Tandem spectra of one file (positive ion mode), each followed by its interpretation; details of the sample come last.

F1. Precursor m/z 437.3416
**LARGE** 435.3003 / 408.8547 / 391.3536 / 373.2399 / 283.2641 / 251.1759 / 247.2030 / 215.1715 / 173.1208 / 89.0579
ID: Ion formula probably C30H45O2+. Another ion of the same compound would help confirm this. Much of the strong signal is not assigned to this ion. RT = 7.5 min

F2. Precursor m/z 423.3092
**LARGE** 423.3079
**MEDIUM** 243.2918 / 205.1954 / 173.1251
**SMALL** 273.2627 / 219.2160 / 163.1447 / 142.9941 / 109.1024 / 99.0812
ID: The ion is C23H44NaO5+. Another ion of the same compound would help confirm this. RT = 8.1 min

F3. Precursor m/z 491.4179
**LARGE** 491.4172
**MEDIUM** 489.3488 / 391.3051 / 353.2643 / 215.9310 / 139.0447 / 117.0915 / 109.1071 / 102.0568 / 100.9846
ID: The ion is C28H56N2NaO3+. Another ion of the same compound would help confirm this. RT = 7.9 min

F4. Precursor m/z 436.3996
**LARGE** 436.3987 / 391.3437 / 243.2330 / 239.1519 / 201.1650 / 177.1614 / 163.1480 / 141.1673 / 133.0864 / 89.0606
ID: Mass differences fit C2H7N to 391.3437. Fragments with one fitting formula: 89.0606 C4H9O2+. RT = 7.4 min

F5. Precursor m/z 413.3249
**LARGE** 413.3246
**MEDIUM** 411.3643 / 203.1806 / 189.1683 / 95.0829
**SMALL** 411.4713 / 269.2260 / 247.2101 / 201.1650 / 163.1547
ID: The ion is C22H46NaO5+. Another ion of the same compound would help confirm this. RT = 7.5 min

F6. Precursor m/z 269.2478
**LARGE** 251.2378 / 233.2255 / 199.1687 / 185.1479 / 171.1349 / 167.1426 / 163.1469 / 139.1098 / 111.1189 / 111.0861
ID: A weak lead: FA 17:1, C17H32O2, [M+H]+. Much of the strong signal is not assigned to this ion. RT = 7.5 min

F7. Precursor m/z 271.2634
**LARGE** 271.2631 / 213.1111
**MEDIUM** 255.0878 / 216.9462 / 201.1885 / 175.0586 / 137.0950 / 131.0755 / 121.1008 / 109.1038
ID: Ion formula probably C17H35O2+. RT = 7.9 min

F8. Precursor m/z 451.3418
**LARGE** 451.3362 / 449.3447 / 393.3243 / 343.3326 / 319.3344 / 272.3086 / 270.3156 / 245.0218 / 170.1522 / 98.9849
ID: Ion formula probably C25H48NaO5+. Another ion of the same compound would help confirm this. Much of the strong signal is not assigned to this ion. RT = 8.6 min

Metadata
Sample origin: Homo sapiens
Acquired on: maXis
Preparation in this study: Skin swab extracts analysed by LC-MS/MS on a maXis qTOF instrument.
Material: skin swab extract
Project: skin swabs
Tags: skin swabs, lesions
